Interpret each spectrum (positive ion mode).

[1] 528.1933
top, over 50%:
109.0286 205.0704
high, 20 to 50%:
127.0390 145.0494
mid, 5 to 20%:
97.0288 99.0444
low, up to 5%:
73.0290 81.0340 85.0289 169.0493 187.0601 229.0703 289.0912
[M+NH4]+ of C20H30O15; a weak lead is CC(=O)OCC1OC(OC2(COC(C)=O)OC(CO)C(O)C2O)C(OC(C)=O)C(OC(C)=O)C1O or something close to it. Confidence 0.51. Retention time: 4.0 min.
Annotated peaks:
205.0704: C8H13O6+
169.0493: C8H9O4+
145.0494: C6H9O4+
109.0286: C6H5O2+
99.0444: C5H7O2+
97.0288: C5H5O2+
Candidates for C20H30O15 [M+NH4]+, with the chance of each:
CC(=O)OCC1OC(OC2(COC(C)=O)OC(CO)C(O)C2O)C(OC(C)=O)C(OC(C)=O)C1O: 0.22
CC(=O)OC1C(OC2(CO)OC(CO)C(OC(C)=O)C2OC(C)=O)OC(CO)C(O)C1OC(C)=O: 0.05
CC(=O)OCC1OC(OC2OC(COC(C)=O)C(OC(C)=O)C(OC(C)=O)C2O)C(O)C(O)C1O: 0.04
something else: 0.69

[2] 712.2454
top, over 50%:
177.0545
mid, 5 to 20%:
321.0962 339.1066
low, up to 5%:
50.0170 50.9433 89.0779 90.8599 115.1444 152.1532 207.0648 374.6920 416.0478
[M+NH4]+ of C32H38O17; a weak lead is COc1cc(C=CC(=O)OCC2OC(CO)(OC3OC(CO)C(O)C(O)C3OC(=O)C=Cc3ccc(O)c(OC)c3)C(O)C2O)ccc1O or something close to it. Class: Cinnamic acids and derivatives. Confidence 0.52. Retention time: 4.3 min.
Annotated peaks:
339.1066: C16H19O8+
321.0962: C16H17O7+
207.0648: C11H11O4+
177.0545: C10H9O3+

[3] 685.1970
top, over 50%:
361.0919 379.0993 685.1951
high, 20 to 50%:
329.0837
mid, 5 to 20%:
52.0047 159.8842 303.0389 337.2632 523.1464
Tentative composition C28H38NaO18+. Confidence 0.81. Retention time: 4.3 min.
Annotated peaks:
685.1951: C28H38NaO18+ (precursor)
379.0993: C16H20NaO9+
361.0919: C18H17O8+
329.0837: C12H18NaO9+

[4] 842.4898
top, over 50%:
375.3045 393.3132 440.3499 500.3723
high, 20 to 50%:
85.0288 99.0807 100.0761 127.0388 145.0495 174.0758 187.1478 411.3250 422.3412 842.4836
Tentative composition C43H72NO15+. Confidence 0.66. Retention time: 4.4 min.
Annotated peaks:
842.4836: C43H72NO15+ (precursor)
500.3723: C31H50NO4+
422.3412: C29H44NO+
411.3250: C28H43O2+
375.3045: C28H39+
187.1478: C14H19+
174.0758: C7H12NO4+
145.0495: C6H9O4+
99.0807: C6H11O+
85.0288: C4H5O2+

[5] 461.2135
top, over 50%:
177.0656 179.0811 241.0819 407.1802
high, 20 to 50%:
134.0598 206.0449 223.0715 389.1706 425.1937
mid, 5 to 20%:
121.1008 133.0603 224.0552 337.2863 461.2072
Mass differences fit 2 H2O to 425.1937. By mass alone: 121.1008 C9H13+. Ranked ion formulas (unconfirmed): C20H33N2O10+ (91% of fragment height). Retention time: 4.0 min.

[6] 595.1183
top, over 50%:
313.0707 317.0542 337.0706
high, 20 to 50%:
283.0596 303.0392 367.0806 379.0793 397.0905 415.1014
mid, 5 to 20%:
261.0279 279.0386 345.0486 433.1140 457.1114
Tentative composition C24H26NaO16+. The selected precursor is its M+2 isotope peak. Confidence 0.62. Retention time: 4.0 min.

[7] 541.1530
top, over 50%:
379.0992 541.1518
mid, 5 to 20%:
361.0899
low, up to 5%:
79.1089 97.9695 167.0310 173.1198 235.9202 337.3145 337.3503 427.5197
[M+Na]+ of C22H30O14; probably Sibiricose A5, COc1cc(C=CC(=O)OC2C(O)C(CO)OC2(CO)OC2OC(CO)C(O)C(O)C2O)ccc1O or a near isomer. Confidence 0.86. Retention time: 3.6 min.
Annotated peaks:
541.1518: C22H30NaO14+ (precursor)
379.0992: C16H20NaO9+ loss of C6H10O5
361.0899: C16H18NaO8+ loss of C6H12O6
167.0310: C6H8NaO4+
Candidates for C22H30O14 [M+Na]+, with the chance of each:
Sibiricose A5, COc1cc(C=CC(=O)OC2C(O)C(CO)OC2(CO)OC2OC(CO)C(O)C(O)C2O)ccc1O: 0.08
COc1cc(C=CC(=O)OCC2OC(CO)(OC3OC(CO)C(O)C(O)C3O)C(O)C2O)ccc1O: 0.04
something else: 0.88

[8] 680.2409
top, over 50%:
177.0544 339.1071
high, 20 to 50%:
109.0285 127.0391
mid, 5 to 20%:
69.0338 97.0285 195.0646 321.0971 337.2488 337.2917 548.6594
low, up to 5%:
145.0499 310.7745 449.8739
Likely formula C28H38O18 ([M+NH4]+, ion C28H42NO18+). Confidence 0.71. Retention time: 4.3 min.
Annotated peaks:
339.1071: C16H19O8+
321.0971: C16H17O7+
195.0646: C10H11O4+
177.0544: C10H9O3+
145.0499: C6H9O4+
109.0285: C6H5O2+
97.0285: C5H5O2+
69.0338: C4H5O+

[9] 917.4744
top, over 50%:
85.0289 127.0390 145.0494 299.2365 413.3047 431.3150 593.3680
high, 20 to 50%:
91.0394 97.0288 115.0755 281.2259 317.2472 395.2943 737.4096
[M+H]+ of C45H72O19; a weak lead is CC1CCC2(OC1)OC1CC3C4CCC5CC(OC6OC(CO)C(OC7OC(CO)C(OC8OC(CO)C(O)C(O)C8O)C(O)C7O)C(O)C6O)CCC5(C)C4CC(=O)C3(C)C1C2C or something close to it. Confidence 0.50. Retention time: 4.4 min.
Annotated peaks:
737.4096: C39H61O13+ loss of C6H12O6
593.3680: C33H53O9+
431.3150: C27H43O4+
413.3047: C27H41O3+
395.2943: C27H39O2+
317.2472: C21H33O2+
299.2365: C21H31O+
281.2259: C21H29+
145.0494: C6H9O4+
115.0755: C6H11O2+
97.0288: C5H5O2+
91.0394: C3H7O3+
85.0289: C4H5O2+

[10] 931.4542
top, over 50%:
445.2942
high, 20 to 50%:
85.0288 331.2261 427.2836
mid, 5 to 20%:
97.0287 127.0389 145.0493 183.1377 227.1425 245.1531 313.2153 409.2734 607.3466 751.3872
Likely formula C45H70O20 ([M+H]+, ion C45H71O20+). Confidence 0.82. Retention time: 4.1 min.
Annotated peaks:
751.3872: C39H59O14+ loss of C6H12O6
607.3466: C33H51O10+
445.2942: C27H41O5+
427.2836: C27H39O4+
409.2734: C27H37O3+
331.2261: C21H31O3+
313.2153: C21H29O2+
245.1531: C16H21O2+
227.1425: C16H19O+
183.1377: C11H19O2+
145.0493: C6H9O4+
97.0287: C5H5O2+
85.0288: C4H5O2+

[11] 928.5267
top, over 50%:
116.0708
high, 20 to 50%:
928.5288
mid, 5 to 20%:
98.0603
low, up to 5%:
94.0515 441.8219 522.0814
Tentative composition C47H78NO17+. Confidence 0.54. Retention time: 4.5 min.
Annotated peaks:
928.5288: C47H78NO17+ (precursor)
116.0708: C5H10NO2+
98.0603: C5H8NO+
Candidates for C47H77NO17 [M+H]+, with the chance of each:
CCC1OC(=O)CC(O)C(C)C(OC2OC(C)C(OC3CCC(O)C(C)O3)C(N(C)C)C2OC(C)=O)C(CC=O)CC(C)C(=O)C=CC(C)=CC1COC1OC(C)C(O)C(OC)C1OC (in silico): 0.10
something else: 0.90

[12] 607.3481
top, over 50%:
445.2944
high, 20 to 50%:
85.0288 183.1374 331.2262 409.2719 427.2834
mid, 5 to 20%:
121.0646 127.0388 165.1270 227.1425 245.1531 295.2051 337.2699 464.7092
Likely formula C33H50O10 ([M+H]+, ion C33H51O10+). Confidence 0.87. Retention time: 4.1 min.
Annotated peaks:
445.2944: C27H41O5+ loss of C6H10O5
427.2834: C27H39O4+ loss of C6H12O6
331.2262: C21H31O3+
295.2051: C21H27O+
245.1531: C16H21O2+
227.1425: C16H19O+
183.1374: C11H19O2+
165.1270: C11H17O+
121.0646: C8H9O+
85.0288: C4H5O2+

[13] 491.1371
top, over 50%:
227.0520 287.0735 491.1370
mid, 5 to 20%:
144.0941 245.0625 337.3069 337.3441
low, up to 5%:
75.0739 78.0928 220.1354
[M+Na]+ of C18H28O14; a weak lead is CC(=O)OCC1OC(CO)(OC2OC(CO)C(O)C(OC(C)=O)C2O)C(O)C1OC(C)=O or something close to it. Confidence 0.50. Retention time: 3.5 min.
Annotated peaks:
491.1370: C18H28NaO14+ (precursor)
287.0735: C10H16NaO8+
245.0625: C8H14NaO7+
227.0520: C8H12NaO6+
Candidates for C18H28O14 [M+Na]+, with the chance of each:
CC(=O)OCC1OC(OC2(CO)OC(COC(C)=O)C(OC(C)=O)C2O)C(O)C(O)C1O: 0.06
CC(=O)OCC1OC(OC2(COC(C)=O)OC(CO)C(O)C2O)C(O)C(OC(C)=O)C1O: 0.04
CC(=O)OCC1OC(CO)(OC2OC(CO)C(O)C(OC(C)=O)C2O)C(O)C1OC(C)=O: 0.03
something else: 0.87

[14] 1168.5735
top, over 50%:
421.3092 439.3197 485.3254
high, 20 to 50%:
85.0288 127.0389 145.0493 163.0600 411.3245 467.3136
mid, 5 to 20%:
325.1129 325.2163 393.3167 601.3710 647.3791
Likely formula C54H86O26 ([M+NH4]+, ion C54H90NO26+). Confidence 0.75. Retention time: 4.6 min.
Annotated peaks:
485.3254: C30H45O5+
467.3136: C30H43O4+
439.3197: C29H43O3+
421.3092: C29H41O2+
411.3245: C28H43O2+
393.3167: C28H41O+
325.2163: C22H29O2+
325.1129: C12H21O10+
163.0600: C6H11O5+
145.0493: C6H9O4+
85.0288: C4H5O2+
Candidates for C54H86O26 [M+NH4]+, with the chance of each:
CC1(C)CCC2(C(=O)OC3OC(COC4OC(CO)C(O)C(O)C4OC4OC(CO)C(O)C(O)C4O)C(O)C(OC4OC(CO)C(O)C(O)C4O)C3O)C(O)CC3(C)C(=CCC4C5(C)CCC(O)C(C)(C(=O)O)C5CCC43C)C2C1: 0.21
CC1(C)CCC2(C(=O)OC3OC(COC4OC(COC5OC(CO)C(O)C(O)C5O)C(O)C(O)C4O)C(O)C(OC4OC(CO)C(O)C(O)C4O)C3O)C(O)CC3(C)C(=CCC4C5(C)CCC(O)C(C)(C(=O)O)C5CCC43C)C2C1: 0.18
CC1(CO)CCC2(C(=O)OC3OC(COC4OC(CO)C(O)C(O)C4O)C(O)C(OC4OC(CO)C(O)C(O)C4O)C3O)CCC3(C)C(=CCC4C5(C)CCC(OC6OC(CO)C(O)C(O)C6O)C(C)(C(=O)O)C5CCC43C)C2C1: 0.10
Dianversicoside f, CC1(C)CCC2(C(=O)OC3OC(COC4OC(CO)C(O)C(O)C4OC4OC(CO)C(O)C(O)C4O)C(O)C(O)C3O)C(O)CC3(C)C(=CCC4C5(C)CCC(O)C(C)(C(=O)OC6OC(CO)C(O)C(O)C6O)C5CCC43C)C2C1: 0.05
CC1(CO)CCC2(C(=O)OC3OC(COC4OC(CO)C(O)C(O)C4O)C(O)C(O)C3O)CCC3(C)C(=CCC4C5(C)CCC(OC6OC(COC7OC(CO)C(O)C(O)C7O)C(O)C(O)C6O)C(C)(C(=O)O)C5CCC43C)C2C1: 0.05
something else: 0.41

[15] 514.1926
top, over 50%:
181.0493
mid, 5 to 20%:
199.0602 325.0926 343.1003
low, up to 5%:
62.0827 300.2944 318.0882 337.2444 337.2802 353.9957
[M+NH4]+ of C23H28O12; a weak lead is COc1cc(CO)ccc1OC1OC(COC(=O)c2cc(OC)c(O)c(OC)c2)C(O)C(O)C1O or something close to it. Confidence 0.54. Retention time: 4.5 min.
Annotated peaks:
325.0926: C15H17O8+ loss of C8H15NO4
199.0602: C9H11O5+
181.0493: C9H9O4+
Candidates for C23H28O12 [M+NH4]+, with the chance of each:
COc1cc(CO)ccc1OC1OC(COC(=O)c2cc(OC)c(O)c(OC)c2)C(O)C(O)C1O: 0.54
something else: 0.46

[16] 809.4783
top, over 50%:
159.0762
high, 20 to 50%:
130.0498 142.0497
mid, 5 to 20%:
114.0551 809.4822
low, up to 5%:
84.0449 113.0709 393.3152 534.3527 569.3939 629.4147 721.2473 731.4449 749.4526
By mass alone: 159.0762 C6H11N2O3+, 142.0497 C6H8NO3+, 130.0498 C5H8NO3+, 114.0551 C5H8NO2+. Retention time: 4.6 min.

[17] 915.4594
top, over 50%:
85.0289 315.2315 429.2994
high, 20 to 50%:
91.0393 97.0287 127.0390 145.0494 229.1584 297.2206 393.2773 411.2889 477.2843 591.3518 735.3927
Likely formula C45H70O19 ([M+H]+, ion C45H71O19+). Class: Steroids and steroid derivatives. Confidence 0.83. Retention time: 4.3 min.
Annotated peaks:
735.3927: C39H59O13+ loss of C6H12O6
591.3518: C33H51O9+
477.2843: C27H41O7+
429.2994: C27H41O4+
411.2889: C27H39O3+
393.2773: C27H37O2+
315.2315: C21H31O2+
297.2206: C21H29O+
229.1584: C16H21O+
145.0494: C6H9O4+
97.0287: C5H5O2+
91.0393: C3H7O3+
85.0289: C4H5O2+

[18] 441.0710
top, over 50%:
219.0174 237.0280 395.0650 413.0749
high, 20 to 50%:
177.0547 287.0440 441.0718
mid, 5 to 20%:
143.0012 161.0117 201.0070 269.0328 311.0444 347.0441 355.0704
Reads as metal adduct ion. Confidence 0.77. Retention time: 3.8 min.

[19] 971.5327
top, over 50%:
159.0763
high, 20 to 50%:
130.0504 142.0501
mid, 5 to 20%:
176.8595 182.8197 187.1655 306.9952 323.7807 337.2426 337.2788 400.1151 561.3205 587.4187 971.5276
By mass alone: 159.0763 C6H11N2O3+, 142.0501 C6H8NO3+, 130.0504 C5H8NO3+. Retention time: 4.5 min.

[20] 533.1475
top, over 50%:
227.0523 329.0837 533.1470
[M+Na]+ of C20H30O15; a weak lead is CC(=O)OCC1OC(OC2(COC(C)=O)OC(CO)C(O)C2O)C(OC(C)=O)C(O)C1OC(C)=O or something close to it. Class: Carboxylic acids and derivatives. Confidence 0.50. Retention time: 4.0 min.
Annotated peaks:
533.1470: C20H30NaO15+ (precursor)
329.0837: C12H18NaO9+
227.0523: C8H12NaO6+
Candidates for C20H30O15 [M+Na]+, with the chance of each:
CC(=O)OCC1OC(OC2(COC(C)=O)OC(CO)C(O)C2O)C(OC(C)=O)C(O)C1OC(C)=O: 0.11
CC(=O)OCC1OC(OC2(COC(C)=O)OC(CO)C(O)C2O)C(OC(C)=O)C(OC(C)=O)C1O: 0.11
something else: 0.78

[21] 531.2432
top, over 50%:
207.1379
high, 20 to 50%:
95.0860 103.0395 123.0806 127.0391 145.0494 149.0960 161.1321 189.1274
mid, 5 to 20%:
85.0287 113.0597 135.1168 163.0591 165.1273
Likely formula C25H38O12 ([M+H]+, ion C25H39O12+). Confidence 0.78. Retention time: 4.4 min.
Annotated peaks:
207.1379: C13H19O2+
189.1274: C13H17O+
165.1273: C11H17O+
161.1321: C12H17+
149.0960: C10H13O+
145.0494: C6H9O4+
135.1168: C10H15+
123.0806: C8H11O+
113.0597: C6H9O2+
103.0395: C4H7O3+
95.0860: C7H11+
85.0287: C4H5O2+

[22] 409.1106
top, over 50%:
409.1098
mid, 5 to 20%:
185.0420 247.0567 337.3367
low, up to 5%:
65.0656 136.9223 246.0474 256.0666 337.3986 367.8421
Tentative composition C17H22NaO10+. Retention time: 3.6 min.

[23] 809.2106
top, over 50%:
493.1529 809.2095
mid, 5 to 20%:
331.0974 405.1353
[M+Na]+ of C34H42O21; a weak lead is Isorhamnetin 3-(4Rha-galactosylrobinobioside), COc1cc(-c2oc3cc(O)cc(O)c3c(=O)c2OC2OC(COC3OC(C)C(OC4OC(CO)C(O)C(O)C4O)C(O)C3O)C(O)C(O)C2O)ccc1O or something close to it. Confidence 0.51. Retention time: 4.4 min.
Annotated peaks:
809.2095: C34H42NaO21+ (precursor)
493.1529: C18H30NaO14+
331.0974: C21H15O4+
Candidates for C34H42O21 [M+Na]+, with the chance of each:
COc1cc(-c2oc3cc(O)cc(O)c3c(=O)c2OC2OC(COC3OC(C)C(O)C(OC4OC(CO)C(O)C(O)C4O)C3O)C(O)C(O)C2O)ccc1O: 0.27
Isorhamnetin 3-(4Rha-galactosylrobinobioside), COc1cc(-c2oc3cc(O)cc(O)c3c(=O)c2OC2OC(COC3OC(C)C(OC4OC(CO)C(O)C(O)C4O)C(O)C3O)C(O)C(O)C2O)ccc1O: 0.10
COc1cc(-c2oc3cc(O)cc(O)c3c(=O)c2OC2OC(COC3OC(C)C(O)C(O)C3O)C(OC3OC(CO)C(O)C(O)C3O)C(O)C2O)ccc1O: 0.08
something else: 0.55

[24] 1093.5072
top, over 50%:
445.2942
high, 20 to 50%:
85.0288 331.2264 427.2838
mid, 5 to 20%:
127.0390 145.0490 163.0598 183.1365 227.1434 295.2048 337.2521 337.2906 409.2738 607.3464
Likely formula C51H80O25 ([M+H]+, ion C51H81O25+). Confidence 0.72. Retention time: 4.0 min.
Annotated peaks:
607.3464: C33H51O10+
445.2942: C27H41O5+
427.2838: C27H39O4+
409.2738: C27H37O3+
337.2906: C25H37+
337.2521: C24H33O+
331.2264: C21H31O3+
295.2048: C21H27O+
227.1434: C16H19O+
163.0598: C6H11O5+
145.0490: C6H9O4+
85.0288: C4H5O2+
Candidates, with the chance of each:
CC1CCC2(OC1)OC1CC3C4CCC5CC(OC6OC(CO)C(OC7OC(CO)C(O)C(OC8OC(CO)C(O)C(O)C8O)C7OC7OC(CO)C(O)C(O)C7O)C(O)C6O)C(O)CC5(C)C4=CC(=O)C3(C)C1C2C as [M+H]+: 0.29
CC1CCC2(OC1)OC1CC3C4CC(O)C5CC(OC6OC(CO)C(OC7OC(CO)C(O)C(OC8OC(CO)C(O)C(O)C8O)C7OC7OC(CO)C(O)C(O)C7O)C(O)C6O)C(O)CC5(C)C4CC(=O)C3(C)C1C2C as [M+H-H2O]+: 0.05
CC(CCC1(O)OC2CC3C4CC=C5CC(OC6OC(CO)C(OC7OC(CO)C(O)C(O)C7OC7OC(CO)C(O)C(O)C7O)C(O)C6O)CC(O)C5(C)C4CC(=O)C3(C)C2C1C)COC1OC(CO)C(O)C(O)C1O as [M+H-H2O]+: 0.05
something else: 0.61

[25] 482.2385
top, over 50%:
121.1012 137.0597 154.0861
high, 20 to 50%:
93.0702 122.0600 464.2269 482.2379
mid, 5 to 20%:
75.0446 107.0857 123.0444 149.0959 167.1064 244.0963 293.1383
Composition C24H36NO9+; not identified further. A better scan would help confirm this. Confidence 0.96. Retention time: 4.2 min.
Annotated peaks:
482.2379: C24H36NO9+ (precursor)
464.2269: C24H34NO8+ loss of H2O
293.1383: C16H21O5+ loss of C8H15NO4
244.0963: C14H14NO3+
167.1064: C10H15O2+
154.0861: C8H12NO2+
149.0959: C10H13O+
137.0597: C8H9O2+
123.0444: C7H7O2+
121.1012: C9H13+
107.0857: C8H11+
93.0702: C7H9+
75.0446: C3H7O2+

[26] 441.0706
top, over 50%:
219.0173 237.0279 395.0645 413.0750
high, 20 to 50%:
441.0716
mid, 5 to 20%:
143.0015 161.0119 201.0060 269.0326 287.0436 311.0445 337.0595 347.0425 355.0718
Reads as metal adduct ion. Confidence 0.77. Retention time: 3.5 min.

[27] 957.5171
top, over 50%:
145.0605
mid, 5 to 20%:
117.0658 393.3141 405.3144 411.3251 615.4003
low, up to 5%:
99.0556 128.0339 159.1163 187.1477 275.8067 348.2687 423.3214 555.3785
By mass alone: 145.0605 C5H9N2O3+, 117.0658 C4H9N2O2+. Retention time: 4.5 min.

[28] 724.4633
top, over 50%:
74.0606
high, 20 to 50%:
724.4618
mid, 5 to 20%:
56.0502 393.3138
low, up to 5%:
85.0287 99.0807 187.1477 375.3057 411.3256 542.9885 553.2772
Ranked ion formulas (unconfirmed): C39H66NO11+ (91% of fragment height). If C39H66NO11+: fragments: 393.3138 C28H41O+, 74.0606 C3H8NO+, 56.0502 C3H6N+. Retention time: 4.6 min.

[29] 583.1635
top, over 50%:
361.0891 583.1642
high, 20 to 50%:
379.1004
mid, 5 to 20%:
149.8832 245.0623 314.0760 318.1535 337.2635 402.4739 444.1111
[M+Na]+ of C24H32O15; a weak lead is COc1cc(C=CC(=O)OC2C(O)C(CO)OC2(CO)OC2OC(COC(C)=O)C(O)C(O)C2O)ccc1O or something close to it. Confidence 0.51. Retention time: 4.6 min.
Annotated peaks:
583.1642: C24H32NaO15+ (precursor)
379.1004: C16H20NaO9+
361.0891: C16H18NaO8+
245.0623: C8H14NaO7+
Candidates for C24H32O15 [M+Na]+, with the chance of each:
COc1cc(C=CC(=O)OC2C(O)C(CO)OC2(CO)OC2OC(COC(C)=O)C(O)C(O)C2O)ccc1O: 0.18
COc1cc(C=CC(=O)OCC2OC(CO)(OC3OC(COC(C)=O)C(O)C(O)C3O)C(O)C2O)ccc1O: 0.09
COc1cc(C=CC(=O)OC2C(O)C(CO)OC2(CO)OC2OC(CO)C(O)C(O)C2OC(C)=O)ccc1O (in silico): 0.06
something else: 0.67

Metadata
Source: Hechtia texensis
Mass spectrometer: Orbitrap Fusion
Setting: botanical garden, adult live plants
Material: flower
Dataset: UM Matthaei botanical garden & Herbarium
